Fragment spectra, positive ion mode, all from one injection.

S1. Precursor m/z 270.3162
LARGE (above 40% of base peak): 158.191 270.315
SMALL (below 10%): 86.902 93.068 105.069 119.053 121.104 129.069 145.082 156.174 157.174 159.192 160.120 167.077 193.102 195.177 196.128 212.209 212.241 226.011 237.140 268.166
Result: Best ion formula, uncertain: C18H40N+. Confidence 0.88. Eluted at 5.2 min.

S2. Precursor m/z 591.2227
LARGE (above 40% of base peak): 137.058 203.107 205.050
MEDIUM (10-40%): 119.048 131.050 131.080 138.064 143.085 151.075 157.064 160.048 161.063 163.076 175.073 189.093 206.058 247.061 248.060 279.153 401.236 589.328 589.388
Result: Best ion formula, uncertain: C31H36NaO10+. A better scan would help confirm this. Confidence 0.66. Eluted at 5.1 min.

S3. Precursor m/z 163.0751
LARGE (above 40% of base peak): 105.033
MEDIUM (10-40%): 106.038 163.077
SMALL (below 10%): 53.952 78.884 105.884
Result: Ion C10H11O2+, likely [M+H]+ of C10H10O2; structure open. Confidence 0.88. Eluted at 5.8 min.
Chance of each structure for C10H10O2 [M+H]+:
  Benzoylacetone, CC(=O)CC(=O)c1ccccc1, p=0.30
  1-(7-methoxycyclohepta-1,3,4,6-tetraen-1-yl)ethanone, COC1=CC=C=CC=C1C(C)=O, p=0.17
  1-hexa-1,3,5-triynoxybutan-2-ol, C#CC#CC#COCC(O)CC, p=0.15
  Allyl benzoate, C=CCOC(=O)c1ccccc1, p=0.07
  not listed, p=0.31

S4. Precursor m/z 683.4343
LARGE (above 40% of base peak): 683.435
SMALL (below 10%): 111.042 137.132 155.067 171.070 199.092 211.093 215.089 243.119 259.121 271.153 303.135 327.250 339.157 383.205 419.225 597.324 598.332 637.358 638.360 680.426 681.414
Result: Best ion formula, uncertain: C37H63O11+. A better scan would help confirm this. Eluted at 6.0 min.

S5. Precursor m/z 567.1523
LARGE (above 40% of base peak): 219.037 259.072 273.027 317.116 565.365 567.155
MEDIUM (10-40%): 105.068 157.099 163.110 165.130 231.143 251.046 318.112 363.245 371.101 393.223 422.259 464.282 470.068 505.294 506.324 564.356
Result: No formula scored well. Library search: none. Eluted at 5.1 min.

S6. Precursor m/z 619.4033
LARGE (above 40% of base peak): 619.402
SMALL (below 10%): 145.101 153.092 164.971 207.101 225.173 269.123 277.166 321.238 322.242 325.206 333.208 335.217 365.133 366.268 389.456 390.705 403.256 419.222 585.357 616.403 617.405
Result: By mass alone: 153.092 C9H13O2+, 145.101 C11H13+. No formula scored well. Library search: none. Eluted at 6.0 min.

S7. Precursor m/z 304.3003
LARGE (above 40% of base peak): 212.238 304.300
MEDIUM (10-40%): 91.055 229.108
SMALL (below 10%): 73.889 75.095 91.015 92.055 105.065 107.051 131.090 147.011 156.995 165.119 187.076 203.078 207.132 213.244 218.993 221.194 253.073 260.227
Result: Fragments: 212.238 C14H30N+, 91.055 C7H7+. [M]+ of C21H38N; a weak lead is Benzododecinium, CCCCCCCCCCCC[N+](C)(C)Cc1ccccc1 or something close to it. Confidence 0.58. Eluted at 5.4 min.
Chance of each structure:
  Benzododecinium, CCCCCCCCCCCC[N+](C)(C)Cc1ccccc1 as [M]+, p=0.58
  N-benzyl-N-methyltridecan-1-amine, CCCCCCCCCCCCCN(C)Cc1ccccc1 as [M+H]+ (in silico), p=0.03
  not listed, p=0.39

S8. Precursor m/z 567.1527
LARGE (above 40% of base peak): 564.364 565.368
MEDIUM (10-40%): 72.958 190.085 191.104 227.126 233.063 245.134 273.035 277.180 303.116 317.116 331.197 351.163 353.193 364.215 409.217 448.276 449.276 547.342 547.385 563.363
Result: No formula scored well. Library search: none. Eluted at 5.1 min.

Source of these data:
Source given for the study: Homo sapiens
Acquired on: maXis
Preparation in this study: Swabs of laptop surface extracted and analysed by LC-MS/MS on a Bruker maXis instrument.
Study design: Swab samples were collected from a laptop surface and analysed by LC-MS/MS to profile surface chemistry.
Material: laptop surface swab
Setting: laptop surface
Study: laptop v3
Tags: Laptop
MassIVE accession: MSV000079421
